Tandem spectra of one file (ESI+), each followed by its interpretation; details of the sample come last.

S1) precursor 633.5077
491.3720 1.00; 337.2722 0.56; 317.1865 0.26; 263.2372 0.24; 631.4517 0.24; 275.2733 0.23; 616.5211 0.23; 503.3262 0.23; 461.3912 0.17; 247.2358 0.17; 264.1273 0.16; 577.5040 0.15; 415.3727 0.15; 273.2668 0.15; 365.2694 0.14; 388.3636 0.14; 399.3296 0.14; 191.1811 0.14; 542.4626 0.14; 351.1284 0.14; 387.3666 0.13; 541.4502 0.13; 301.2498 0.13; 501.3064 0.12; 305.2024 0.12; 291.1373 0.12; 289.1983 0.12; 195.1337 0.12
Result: Best ion formula, uncertain: C39H69O6+. This scan alone may not settle the call. Retention time: 9.4 min.

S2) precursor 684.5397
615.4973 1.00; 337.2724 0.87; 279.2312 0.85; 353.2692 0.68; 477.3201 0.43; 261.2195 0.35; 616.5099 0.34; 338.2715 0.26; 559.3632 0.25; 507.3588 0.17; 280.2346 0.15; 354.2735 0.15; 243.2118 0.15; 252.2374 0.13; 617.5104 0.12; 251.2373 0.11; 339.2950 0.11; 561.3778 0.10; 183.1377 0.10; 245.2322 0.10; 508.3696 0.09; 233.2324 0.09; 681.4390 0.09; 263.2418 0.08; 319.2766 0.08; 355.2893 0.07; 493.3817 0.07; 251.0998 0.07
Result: Best ion formula, uncertain: C39H74NO8+. This ion alone may not settle the call. Retention time: 9.5 min.

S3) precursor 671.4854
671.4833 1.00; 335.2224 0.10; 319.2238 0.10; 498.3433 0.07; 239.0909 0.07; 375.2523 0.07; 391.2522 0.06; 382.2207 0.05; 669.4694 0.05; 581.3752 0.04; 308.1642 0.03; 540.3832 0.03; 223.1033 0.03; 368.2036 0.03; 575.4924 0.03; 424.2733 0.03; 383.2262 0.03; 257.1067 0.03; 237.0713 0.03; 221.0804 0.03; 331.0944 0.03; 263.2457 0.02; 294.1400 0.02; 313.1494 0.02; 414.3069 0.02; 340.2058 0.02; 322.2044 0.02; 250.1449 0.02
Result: Best ion formula, uncertain: C39H68NaO7+. This ion alone may not settle the call. Retention time: 9.6 min.

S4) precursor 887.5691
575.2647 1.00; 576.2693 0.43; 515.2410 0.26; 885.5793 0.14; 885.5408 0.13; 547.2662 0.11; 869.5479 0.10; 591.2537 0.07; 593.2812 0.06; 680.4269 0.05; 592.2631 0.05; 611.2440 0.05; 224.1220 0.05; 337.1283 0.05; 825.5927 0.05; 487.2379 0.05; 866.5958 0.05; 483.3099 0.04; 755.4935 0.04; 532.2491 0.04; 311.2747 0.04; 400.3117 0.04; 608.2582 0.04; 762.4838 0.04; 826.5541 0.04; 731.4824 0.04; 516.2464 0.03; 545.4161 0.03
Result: Best ion formula, uncertain: C55H75N4O6+. Retention time: 9.7 min.
Peak formulas, by exact mass: 337.1283 = C18H17N4O3+; 487.2379 = C33H31N2O2+; 515.2410 = C32H35O6+; 532.2491 = C35H34NO4+; 547.2662 = C31H37N3O6+•; 575.2647 = C35H35N4O4+; 755.4935 = C54H63N2O+

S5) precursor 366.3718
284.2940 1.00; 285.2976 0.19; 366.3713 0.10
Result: Tentatively N-cyclohexyloctadecanamide, CCCCCCCCCCCCCCCCCC(=O)NC1CCCCC1 or a related isomer (C24H47NO, [M+H]+). Retention time: 9.7 min.
Structure candidates for C24H47NO [M+H]+, most likely first: 66% N-cyclohexyloctadecanamide, CCCCCCCCCCCCCCCCCC(=O)NC1CCCCC1; 34% not listed
Peak formulas, by exact mass: 284.2940 = C18H38NO+ loss of C6H10; 366.3713 = C24H48NO+ precursor

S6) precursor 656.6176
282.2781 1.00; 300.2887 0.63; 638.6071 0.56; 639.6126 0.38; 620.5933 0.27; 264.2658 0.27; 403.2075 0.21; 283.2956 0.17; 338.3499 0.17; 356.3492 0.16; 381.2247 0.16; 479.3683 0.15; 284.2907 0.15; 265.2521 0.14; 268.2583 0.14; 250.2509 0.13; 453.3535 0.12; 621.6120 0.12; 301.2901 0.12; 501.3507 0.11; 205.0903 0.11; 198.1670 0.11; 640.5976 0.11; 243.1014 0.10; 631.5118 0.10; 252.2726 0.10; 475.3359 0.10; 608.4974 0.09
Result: Likely formula C40H81NO5 ([M+H]+, ion C40H82NO5+). Retention time: 9.8 min.

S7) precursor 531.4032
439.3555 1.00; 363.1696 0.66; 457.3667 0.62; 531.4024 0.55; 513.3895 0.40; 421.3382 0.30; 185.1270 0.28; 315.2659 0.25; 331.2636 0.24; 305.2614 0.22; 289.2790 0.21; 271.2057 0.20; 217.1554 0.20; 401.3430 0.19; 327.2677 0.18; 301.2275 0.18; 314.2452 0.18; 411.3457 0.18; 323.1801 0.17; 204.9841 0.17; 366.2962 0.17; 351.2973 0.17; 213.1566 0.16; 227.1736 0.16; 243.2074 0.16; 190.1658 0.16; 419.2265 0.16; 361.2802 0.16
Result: Composition C33H55O5+; not identified further. Retention time: 9.9 min.

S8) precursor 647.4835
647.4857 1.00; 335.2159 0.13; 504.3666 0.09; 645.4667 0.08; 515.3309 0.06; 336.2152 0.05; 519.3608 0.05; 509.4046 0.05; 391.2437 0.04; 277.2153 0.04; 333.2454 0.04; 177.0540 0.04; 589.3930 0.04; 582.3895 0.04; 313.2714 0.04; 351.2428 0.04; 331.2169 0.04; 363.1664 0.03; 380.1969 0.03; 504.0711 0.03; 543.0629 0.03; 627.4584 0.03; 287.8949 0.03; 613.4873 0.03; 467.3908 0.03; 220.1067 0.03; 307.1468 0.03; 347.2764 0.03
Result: Candidate ion formulas, none certain: C34H67N2O9+ 0.18. Retention time: 9.9 min.

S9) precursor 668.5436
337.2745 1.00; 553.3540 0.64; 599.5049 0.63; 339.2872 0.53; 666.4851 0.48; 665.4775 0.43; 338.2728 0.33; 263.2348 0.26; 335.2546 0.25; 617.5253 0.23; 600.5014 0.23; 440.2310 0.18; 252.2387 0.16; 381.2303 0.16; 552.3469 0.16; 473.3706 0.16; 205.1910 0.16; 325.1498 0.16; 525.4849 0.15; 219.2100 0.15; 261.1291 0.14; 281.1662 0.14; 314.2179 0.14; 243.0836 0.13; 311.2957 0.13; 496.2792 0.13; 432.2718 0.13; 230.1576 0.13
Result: Best ion formula, uncertain: C39H74NO7+. This scan alone may not settle the call. Retention time: 10.0 min.

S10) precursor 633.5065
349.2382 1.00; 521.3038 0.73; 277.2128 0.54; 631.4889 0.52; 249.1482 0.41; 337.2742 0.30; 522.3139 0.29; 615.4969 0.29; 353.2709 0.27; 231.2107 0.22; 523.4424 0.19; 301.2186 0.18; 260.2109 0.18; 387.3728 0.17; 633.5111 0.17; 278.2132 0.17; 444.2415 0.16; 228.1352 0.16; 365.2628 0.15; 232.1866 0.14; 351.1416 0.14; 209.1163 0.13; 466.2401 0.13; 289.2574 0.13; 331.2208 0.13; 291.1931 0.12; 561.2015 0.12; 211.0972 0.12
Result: Best ion formula, uncertain: C39H69O6+. This scan alone may not settle the call. Retention time: 10.1 min.

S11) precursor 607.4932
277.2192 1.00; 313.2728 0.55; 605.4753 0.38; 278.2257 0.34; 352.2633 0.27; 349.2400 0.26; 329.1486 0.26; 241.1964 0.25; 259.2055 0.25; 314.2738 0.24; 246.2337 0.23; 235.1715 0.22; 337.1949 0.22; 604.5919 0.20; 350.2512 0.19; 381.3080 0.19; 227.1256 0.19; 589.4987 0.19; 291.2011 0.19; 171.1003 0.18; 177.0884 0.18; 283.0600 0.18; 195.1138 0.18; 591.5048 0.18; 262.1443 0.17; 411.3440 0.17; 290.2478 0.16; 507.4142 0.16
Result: Best ion formula, uncertain: C37H67O6+. Retention time: 10.1 min.

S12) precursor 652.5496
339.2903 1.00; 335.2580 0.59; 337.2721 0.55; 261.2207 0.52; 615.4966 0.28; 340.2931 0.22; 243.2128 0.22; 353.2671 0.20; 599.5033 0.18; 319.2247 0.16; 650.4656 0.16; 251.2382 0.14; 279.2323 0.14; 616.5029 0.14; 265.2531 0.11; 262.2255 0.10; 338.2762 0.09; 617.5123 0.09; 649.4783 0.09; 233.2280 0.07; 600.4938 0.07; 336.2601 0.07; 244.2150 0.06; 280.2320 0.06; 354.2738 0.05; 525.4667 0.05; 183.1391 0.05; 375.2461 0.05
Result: Best ion formula, uncertain: C39H74NO6+. Retention time: 10.3 min.
Peak formulas, by exact mass: 261.2207 = C18H29O+; 265.2531 = C18H33O+; 279.2323 = C18H31O2+; 335.2580 = C21H35O3+; 337.2721 = C21H37O3+; 339.2903 = C21H39O3+; 353.2671 = C21H37O4+; 525.4667 = C36H61O2+; 599.5033 = C39H67O4+ loss of 2 H2O + NH3; 617.5123 = C39H69O5+ loss of H2O + NH3

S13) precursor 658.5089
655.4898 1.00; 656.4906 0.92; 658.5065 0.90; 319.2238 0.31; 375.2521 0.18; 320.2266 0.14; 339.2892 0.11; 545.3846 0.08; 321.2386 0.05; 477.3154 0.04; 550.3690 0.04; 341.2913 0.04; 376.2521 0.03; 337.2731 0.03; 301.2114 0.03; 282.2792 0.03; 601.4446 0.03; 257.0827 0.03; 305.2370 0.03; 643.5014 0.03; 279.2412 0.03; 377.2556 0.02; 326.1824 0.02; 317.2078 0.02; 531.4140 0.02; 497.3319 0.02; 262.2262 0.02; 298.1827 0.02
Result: Best ion formula, uncertain: C39H70NaO6+. What was isolated is the M+1 isotope of that ion. Retention time: 10.3 min.

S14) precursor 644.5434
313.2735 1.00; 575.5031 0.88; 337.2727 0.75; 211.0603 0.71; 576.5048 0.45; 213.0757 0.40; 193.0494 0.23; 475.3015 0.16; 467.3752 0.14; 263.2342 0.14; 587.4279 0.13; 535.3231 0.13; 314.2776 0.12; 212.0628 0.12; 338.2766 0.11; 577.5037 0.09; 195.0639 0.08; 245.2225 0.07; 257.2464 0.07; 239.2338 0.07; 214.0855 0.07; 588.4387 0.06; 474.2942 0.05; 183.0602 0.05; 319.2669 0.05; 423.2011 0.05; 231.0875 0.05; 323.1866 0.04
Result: Best ion formula, uncertain: C37H74NO7+. Retention time: 10.4 min.
Peak formulas, by exact mass: 193.0494 = C10H9O4+; 211.0603 = C10H11O5+; 213.0757 = C10H13O5+; 257.2464 = C16H33O2+; 313.2735 = C19H37O3+; 323.1866 = C18H27O5+; 337.2727 = C21H37O3+; 577.5037 = C33H69O7+ loss of C4H5N

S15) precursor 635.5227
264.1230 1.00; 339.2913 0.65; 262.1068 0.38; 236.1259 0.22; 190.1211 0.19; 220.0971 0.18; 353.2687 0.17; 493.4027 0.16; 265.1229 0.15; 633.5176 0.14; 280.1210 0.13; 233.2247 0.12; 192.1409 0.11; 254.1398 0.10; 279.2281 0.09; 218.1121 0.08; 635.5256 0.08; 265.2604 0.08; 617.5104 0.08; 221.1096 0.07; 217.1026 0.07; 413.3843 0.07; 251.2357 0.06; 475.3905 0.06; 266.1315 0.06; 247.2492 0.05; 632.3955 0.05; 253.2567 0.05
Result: Best ion formula, uncertain: C39H71O6+. This scan alone may not settle the call. Much of the strong signal is not assigned to this ion. Retention time: 10.5 min.

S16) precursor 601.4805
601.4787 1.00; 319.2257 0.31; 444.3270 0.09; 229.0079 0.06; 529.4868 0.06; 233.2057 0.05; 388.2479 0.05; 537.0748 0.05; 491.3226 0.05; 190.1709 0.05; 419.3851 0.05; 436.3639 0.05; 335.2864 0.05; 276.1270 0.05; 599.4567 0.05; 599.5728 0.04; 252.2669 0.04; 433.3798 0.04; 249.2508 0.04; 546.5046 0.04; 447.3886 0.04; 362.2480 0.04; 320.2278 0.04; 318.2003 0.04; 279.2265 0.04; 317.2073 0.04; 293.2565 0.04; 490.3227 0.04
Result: Best ion formula, uncertain: C36H66NaO5+. This ion alone may not settle the call. Retention time: 10.6 min.

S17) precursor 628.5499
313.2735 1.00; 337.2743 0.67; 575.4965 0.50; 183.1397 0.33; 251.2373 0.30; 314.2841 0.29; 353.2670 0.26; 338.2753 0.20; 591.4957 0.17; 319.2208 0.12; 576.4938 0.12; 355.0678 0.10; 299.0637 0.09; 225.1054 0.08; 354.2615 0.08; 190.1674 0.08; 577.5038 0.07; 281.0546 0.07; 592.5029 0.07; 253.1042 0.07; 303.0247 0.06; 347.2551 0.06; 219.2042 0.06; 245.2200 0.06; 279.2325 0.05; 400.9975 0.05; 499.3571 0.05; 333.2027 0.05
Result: Best ion formula, uncertain: C37H74NO6+. Retention time: 10.6 min.
Peak formulas, by exact mass: 251.2373 = C17H31O+; 279.2325 = C18H31O2+; 313.2735 = C19H37O3+; 314.2841 = C22H36N+; 337.2743 = C21H37O3+

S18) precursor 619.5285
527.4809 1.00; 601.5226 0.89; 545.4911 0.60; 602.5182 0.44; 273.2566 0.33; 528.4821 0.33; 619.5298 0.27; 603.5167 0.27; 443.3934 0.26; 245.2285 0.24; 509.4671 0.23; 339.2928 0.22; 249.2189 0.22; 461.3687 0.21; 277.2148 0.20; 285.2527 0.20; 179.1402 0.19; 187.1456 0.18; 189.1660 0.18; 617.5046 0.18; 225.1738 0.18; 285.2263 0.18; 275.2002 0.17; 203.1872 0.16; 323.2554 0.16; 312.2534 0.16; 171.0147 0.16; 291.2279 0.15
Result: Best ion formula, uncertain: C39H71O5+. Retention time: 10.6 min.

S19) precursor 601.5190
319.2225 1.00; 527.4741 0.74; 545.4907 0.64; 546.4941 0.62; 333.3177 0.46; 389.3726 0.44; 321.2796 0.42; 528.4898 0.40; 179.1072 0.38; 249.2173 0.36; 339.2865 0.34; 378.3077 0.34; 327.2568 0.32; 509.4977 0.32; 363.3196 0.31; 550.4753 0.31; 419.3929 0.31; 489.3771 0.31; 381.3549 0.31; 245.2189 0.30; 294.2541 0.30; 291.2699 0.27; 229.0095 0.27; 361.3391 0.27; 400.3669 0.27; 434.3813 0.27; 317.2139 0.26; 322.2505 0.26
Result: Best ion formula, uncertain: C39H69O4+. Retention time: 10.6 min.

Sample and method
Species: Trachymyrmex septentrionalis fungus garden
Mass spectrometer: maXis
Extract: dichloromethane/methanol
Method: C18 reversed phase, ESI, maXis Q-TOF
Material: fungus garden
Dataset: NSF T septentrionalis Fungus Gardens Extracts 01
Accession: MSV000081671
